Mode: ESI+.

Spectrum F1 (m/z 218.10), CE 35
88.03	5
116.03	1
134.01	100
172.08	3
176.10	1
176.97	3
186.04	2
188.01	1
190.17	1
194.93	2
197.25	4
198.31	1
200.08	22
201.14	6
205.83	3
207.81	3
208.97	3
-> Best ion formula, uncertain: C9H16NO5+. The call may need more than this one scan. Estimated probability 0.69. Retention time: 18.9 min.
Structure candidates for C9H15NO5 [M+H]+, most likely first: 14% 2-(pentanoylamino)butanedioic acid, CCCCC(=O)NC(CC(=O)O)C(=O)O (in silico) | 86% other

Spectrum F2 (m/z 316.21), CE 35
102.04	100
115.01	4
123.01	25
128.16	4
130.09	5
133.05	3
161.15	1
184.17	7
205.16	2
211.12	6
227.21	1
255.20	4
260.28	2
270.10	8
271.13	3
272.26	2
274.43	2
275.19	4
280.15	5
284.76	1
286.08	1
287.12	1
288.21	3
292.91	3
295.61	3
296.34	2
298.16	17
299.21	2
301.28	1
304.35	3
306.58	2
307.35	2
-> Best ion formula, uncertain: C16H30NO5+. The call may need more than this one scan. Retention time: 18.9 min.

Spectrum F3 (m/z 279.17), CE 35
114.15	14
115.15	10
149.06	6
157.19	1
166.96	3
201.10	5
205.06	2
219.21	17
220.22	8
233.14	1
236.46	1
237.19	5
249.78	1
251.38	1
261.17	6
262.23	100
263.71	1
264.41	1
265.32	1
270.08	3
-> Best ion formula, uncertain: C15H23N2O3+. The call may need more than this one scan. Retention time: 19.0 min.

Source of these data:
Listed for the study as a whole: Medicago truncatula, blank sample
Mass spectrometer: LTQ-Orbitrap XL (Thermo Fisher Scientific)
This injection: treatment: 18O-labeled; cultivar: Jemalong A17; organism: Medicago truncatula; tissue: shoot
Dataset: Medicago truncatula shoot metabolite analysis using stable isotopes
